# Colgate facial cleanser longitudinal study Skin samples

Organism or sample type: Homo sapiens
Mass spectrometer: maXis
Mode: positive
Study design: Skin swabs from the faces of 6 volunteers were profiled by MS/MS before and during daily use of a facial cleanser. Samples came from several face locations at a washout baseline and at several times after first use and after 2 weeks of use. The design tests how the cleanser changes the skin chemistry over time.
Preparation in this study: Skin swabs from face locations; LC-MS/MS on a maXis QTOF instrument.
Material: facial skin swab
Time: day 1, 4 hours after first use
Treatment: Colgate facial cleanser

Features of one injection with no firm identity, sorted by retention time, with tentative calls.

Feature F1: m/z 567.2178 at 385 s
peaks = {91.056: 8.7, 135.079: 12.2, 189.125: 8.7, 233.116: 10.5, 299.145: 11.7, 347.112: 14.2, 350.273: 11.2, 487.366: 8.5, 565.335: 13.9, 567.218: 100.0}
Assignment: Tentative composition C29H36NaO10+. This scan alone may not settle the call.

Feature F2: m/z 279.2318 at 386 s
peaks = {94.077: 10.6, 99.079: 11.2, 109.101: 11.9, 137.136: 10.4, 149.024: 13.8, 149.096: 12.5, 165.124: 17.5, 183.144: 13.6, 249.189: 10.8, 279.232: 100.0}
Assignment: Main product ions: 149.096 C10H13O+, 109.101 C8H13+, 99.079 C6H11O+. Tentative composition C18H31O2+.

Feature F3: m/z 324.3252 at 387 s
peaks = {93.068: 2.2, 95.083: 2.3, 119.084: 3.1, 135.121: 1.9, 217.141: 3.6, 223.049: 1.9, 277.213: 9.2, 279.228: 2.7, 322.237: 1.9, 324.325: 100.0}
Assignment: Tentative composition C21H42NO+. This scan alone may not settle the call.

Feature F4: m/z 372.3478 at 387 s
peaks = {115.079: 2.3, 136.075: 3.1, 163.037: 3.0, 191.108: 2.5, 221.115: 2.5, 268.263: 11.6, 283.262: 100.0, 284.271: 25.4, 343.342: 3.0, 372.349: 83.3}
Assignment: Fragments: 283.262 C18H35O2+, 268.263 C17H34NO+. Likely 2-hexadecanoyloxyethyl-(2-hydroxyethyl)-dimethylazanium, CCCCCCCCCCCCCCCC(=O)OCC[N+](C)(C)CCO or a close isomer (C22H46NO3, [M]+).
Candidates for C22H46NO3 [M]+, with the chance of each: 2-hexadecanoyloxyethyl-(2-hydroxyethyl)-dimethylazanium, CCCCCCCCCCCCCCCC(=O)OCC[N+](C)(C)CCO: 0.79; other: 0.21

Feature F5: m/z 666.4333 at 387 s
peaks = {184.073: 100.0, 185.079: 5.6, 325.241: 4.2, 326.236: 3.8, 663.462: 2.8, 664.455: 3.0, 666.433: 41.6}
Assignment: Probably PC 25:1;O2, C33H64NO10P, as [M+H]+.

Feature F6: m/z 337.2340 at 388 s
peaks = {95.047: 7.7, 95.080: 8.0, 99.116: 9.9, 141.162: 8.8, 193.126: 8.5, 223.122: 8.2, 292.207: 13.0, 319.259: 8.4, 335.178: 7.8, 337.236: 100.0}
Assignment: Tentative composition C20H33O4+. This scan alone may not settle the call.

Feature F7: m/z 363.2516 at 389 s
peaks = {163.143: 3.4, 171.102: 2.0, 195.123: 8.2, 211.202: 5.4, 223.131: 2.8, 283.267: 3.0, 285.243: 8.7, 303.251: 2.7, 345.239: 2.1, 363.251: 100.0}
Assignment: Tentative composition C22H35O4+.

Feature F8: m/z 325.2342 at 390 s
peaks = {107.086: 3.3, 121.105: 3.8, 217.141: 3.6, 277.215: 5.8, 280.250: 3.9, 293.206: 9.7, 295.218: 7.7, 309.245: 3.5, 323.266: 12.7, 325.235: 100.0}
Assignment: Losses from the precursor: CH4O to 293.206. Tentative composition C19H33O4+. This scan alone may not settle the call.

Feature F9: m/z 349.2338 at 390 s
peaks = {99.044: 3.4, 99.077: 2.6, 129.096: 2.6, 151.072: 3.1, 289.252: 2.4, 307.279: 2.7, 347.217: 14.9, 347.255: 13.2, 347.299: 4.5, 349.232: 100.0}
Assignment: The ion is C19H34NaO4+. Another ion of the same compound would help confirm this.

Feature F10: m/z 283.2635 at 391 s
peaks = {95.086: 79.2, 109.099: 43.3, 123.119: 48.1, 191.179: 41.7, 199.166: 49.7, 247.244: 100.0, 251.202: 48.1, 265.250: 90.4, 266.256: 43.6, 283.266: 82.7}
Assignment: Fragments with one fitting formula: 95.086 C7H11+.

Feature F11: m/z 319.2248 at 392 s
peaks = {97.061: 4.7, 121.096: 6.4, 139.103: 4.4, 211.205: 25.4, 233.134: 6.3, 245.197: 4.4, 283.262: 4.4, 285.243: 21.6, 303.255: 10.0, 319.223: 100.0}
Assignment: Tentative composition C20H31O3+. This scan alone may not settle the call.

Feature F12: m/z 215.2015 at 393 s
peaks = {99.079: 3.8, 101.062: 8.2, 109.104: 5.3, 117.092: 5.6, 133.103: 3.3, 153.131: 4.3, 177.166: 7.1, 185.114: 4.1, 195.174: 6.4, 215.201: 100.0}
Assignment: Tentative composition C13H27O2+.

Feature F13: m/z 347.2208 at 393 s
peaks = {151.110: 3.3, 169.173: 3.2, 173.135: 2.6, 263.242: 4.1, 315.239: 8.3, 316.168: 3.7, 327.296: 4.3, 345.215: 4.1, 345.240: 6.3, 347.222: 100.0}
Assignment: Tentative composition C21H31O4+.

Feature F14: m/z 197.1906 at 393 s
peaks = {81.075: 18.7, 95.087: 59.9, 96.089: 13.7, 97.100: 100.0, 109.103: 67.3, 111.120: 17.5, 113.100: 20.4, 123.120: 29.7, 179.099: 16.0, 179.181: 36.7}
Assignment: Losses from the precursor: H2O to 179.181. The ion is C13H25O+. This scan alone may not settle the call. Much of the strong signal is not assigned to this ion.

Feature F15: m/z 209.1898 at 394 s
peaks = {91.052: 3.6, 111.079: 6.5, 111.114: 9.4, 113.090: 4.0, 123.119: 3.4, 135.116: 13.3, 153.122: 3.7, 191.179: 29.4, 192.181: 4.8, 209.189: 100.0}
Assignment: Losses from the precursor: H2O to 191.179. Ion C14H25O+, likely [M+H]+ of C14H24O; structure open.

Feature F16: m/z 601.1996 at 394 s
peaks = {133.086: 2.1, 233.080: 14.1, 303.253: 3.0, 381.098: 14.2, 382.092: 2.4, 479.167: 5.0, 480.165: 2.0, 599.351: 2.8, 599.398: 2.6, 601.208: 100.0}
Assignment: Candidate ion formulas, none certain: C27H34N2NaO12+ (score 0.09, explains 75%).

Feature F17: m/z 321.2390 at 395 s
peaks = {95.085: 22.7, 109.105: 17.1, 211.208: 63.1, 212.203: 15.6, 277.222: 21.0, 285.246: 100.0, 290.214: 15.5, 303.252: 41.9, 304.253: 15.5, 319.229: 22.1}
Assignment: Tentative composition C20H33O3+. This scan alone may not settle the call.

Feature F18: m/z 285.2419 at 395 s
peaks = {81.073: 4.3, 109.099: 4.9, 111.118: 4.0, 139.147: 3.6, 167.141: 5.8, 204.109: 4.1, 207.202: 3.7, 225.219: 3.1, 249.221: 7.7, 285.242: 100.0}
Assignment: Losses from the precursor: 2 H2O to 249.221, C2H4O2 to 225.219. Assigned ions: 249.221 C17H29O+, 225.219 C15H29O+, 167.141 C11H19O+, 139.147 C10H19+. The ion is C17H33O3+.

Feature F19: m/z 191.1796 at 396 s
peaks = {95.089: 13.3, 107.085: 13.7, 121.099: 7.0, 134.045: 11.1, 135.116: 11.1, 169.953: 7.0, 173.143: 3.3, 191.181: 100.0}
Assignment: Losses from the precursor: C4H8 to 135.116. Fragments with one fitting formula: 135.116 C10H15+, 107.085 C8H11+.

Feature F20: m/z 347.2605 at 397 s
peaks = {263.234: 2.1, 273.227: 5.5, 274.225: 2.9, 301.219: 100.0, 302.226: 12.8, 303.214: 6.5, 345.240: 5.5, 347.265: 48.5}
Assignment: Losses from the precursor: C2H6O to 301.219. Candidate ion formulas, none certain: C19H39O3S+ (score 0.29, explains 46%).

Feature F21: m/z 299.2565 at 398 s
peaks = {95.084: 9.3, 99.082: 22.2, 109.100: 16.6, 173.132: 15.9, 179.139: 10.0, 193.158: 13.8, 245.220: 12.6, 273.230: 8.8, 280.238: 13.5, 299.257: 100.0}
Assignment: Fragment formulas: 109.100 C8H13+, 95.084 C7H11+. Tentative composition C18H35O3+.

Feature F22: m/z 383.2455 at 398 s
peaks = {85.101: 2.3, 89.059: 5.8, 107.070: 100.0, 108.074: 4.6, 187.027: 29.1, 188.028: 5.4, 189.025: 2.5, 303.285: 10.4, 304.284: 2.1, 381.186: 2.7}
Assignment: Main product ions: 187.027 C4H11O6S+, 107.070 C4H11O3+, 89.059 C4H9O2+. Likely 2-(2-tetradecoxyethoxy)ethyl hydrogen sulfate, CCCCCCCCCCCCCCOCCOCCOS(=O)(=O)O or a close isomer (C18H38O6S, [M+H]+).
Candidates for C18H38O6S [M+H]+, with the chance of each: 2-(2-tetradecoxyethoxy)ethyl hydrogen sulfate, CCCCCCCCCCCCCCOCCOCCOS(=O)(=O)O: 0.74; other: 0.26

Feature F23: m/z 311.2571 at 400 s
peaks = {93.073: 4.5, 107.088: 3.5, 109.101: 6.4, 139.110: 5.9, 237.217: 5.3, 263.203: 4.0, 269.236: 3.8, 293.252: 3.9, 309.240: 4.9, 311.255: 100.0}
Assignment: Tentative composition C19H35O3+.

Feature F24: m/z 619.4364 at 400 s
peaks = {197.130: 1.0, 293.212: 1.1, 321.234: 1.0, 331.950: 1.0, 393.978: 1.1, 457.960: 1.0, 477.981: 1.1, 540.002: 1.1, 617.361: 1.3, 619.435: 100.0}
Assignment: Tentative composition C31H64NaO10+. Another ion of the same compound would help confirm this.

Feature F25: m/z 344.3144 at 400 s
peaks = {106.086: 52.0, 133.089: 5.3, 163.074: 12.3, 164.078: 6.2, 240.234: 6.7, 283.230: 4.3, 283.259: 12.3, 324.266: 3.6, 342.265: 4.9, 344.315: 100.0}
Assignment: Ion C20H42NO3+, likely [M+H]+ of C20H41NO3; structure open. Class: Fatty Acyls.
Candidates for C20H41NO3 [M+H]+, with the chance of each: N-[2-(2-hydroxyethoxy)ethyl]hexadecanamide, CCCCCCCCCCCCCCCC(=O)NCCOCCO: 0.38; N,N-bis(2-hydroxyethyl)hexadecanamide, CCCCCCCCCCCCCCCC(=O)N(CCO)CCO: 0.14; other: 0.48

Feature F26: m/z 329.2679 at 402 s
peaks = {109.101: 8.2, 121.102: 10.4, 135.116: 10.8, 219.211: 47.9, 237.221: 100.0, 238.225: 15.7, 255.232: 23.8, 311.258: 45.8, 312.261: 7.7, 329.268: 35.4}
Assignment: Losses from the precursor: H2O to 311.258. Probably MG 16:1, C19H36O4, as [M+H]+.

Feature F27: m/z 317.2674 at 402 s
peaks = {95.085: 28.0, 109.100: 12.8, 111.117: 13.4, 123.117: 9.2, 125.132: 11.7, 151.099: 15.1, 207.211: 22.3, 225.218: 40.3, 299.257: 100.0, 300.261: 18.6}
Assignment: Losses from the precursor: H2O to 299.257. Fragments: 299.257 C18H35O3+, 207.211 C15H27+, 95.085 C7H11+. Probably MG 15:0, C18H36O4, as [M+H]+.

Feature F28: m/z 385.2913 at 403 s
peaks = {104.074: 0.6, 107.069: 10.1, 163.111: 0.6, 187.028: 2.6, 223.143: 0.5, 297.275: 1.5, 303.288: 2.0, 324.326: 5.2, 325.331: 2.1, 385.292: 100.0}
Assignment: Tentatively 3,6,9,12-Tetraoxatetracosan-1-ol, CCCCCCCCCCCCOCCOCCOCCOCCO or a related isomer (C20H42O5, [M+Na]+). Another ion of the same compound would help confirm this.

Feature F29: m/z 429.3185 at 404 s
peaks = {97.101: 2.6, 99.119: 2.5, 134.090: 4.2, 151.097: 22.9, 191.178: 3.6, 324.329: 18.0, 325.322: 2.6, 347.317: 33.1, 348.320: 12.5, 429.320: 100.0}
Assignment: Tentatively Laureth-5, CCCCCCCCCCCCOCCOCCOCCOCCOCCO or a related isomer (C22H46O6, [M+Na]+). Another ion of the same compound would help confirm this.

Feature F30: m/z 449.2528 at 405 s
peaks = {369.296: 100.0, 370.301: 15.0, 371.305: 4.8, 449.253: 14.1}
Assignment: Losses from the precursor: SO3 to 369.296. Likely 2-[2-(2-tetradecoxyethoxy)ethoxy]ethyl hydrogen sulfate, CCCCCCCCCCCCCCOCCOCCOCCOS(=O)(=O)O or a close isomer (C20H42O7S, [M+Na]+).
Candidates for C20H42O7S [M+Na]+, with the chance of each: 2-[2-(2-tetradecoxyethoxy)ethoxy]ethyl hydrogen sulfate, CCCCCCCCCCCCCCOCCOCCOCCOS(=O)(=O)O: 0.79; other: 0.21

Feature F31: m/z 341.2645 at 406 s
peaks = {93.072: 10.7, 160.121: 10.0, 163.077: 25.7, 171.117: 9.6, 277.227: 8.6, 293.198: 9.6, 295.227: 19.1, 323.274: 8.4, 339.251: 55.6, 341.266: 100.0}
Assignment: The ion is C18H38NaO4+. Another ion of the same compound would help confirm this.

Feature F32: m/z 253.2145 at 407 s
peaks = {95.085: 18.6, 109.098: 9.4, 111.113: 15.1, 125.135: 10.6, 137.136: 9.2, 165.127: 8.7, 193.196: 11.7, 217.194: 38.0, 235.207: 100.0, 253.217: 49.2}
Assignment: Losses from the precursor: 2 H2O to 217.194. The ion is C16H29O2+. This scan alone may not settle the call.

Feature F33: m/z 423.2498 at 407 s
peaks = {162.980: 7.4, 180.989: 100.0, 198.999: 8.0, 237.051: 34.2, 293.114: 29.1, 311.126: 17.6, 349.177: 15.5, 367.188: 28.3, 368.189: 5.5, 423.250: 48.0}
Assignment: Losses from the precursor: C4H8 to 367.188. Main product ions: 367.188 C16H32O7P+, 349.177 C16H30O6P+, 311.126 C12H24O7P+, 293.114 C12H22O6P+, 237.051 C8H14O6P+, 180.989 C4H6O6P+. [M+H]+ of C20H39O7P, probably dibutyl 2-dibutoxyphosphorylbutanedioate, CCCCOC(=O)CC(C(=O)OCCCC)P(=O)(OCCCC)OCCCC.
Candidates for C20H39O7P [M+H]+, with the chance of each: dibutyl 2-dibutoxyphosphorylbutanedioate, CCCCOC(=O)CC(C(=O)OCCCC)P(=O)(OCCCC)OCCCC: 0.76; other: 0.24

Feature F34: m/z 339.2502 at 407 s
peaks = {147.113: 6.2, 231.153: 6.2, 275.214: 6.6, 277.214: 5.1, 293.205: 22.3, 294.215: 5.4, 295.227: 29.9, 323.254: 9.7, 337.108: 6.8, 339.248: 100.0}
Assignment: No confident match or formula.
